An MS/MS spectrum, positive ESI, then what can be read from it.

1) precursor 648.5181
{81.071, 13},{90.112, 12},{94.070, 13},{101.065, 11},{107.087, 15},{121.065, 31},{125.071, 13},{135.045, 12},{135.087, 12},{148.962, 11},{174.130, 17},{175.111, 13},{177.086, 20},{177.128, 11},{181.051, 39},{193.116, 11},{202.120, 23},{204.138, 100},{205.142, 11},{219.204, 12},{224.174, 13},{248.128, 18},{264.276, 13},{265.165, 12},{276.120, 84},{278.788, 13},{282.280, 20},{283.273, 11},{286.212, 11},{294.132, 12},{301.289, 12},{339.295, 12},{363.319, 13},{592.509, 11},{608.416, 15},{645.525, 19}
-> Fragments with one fitting formula: 125.071 C6H9N2O+, 81.071 C6H9+. RT 12.6 min.

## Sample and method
Species named by the depositors: Homo sapiens
Instrument: maXis
Food sample: FF10
Material: fermented food
Study: CF Sputum vs. Food
Repository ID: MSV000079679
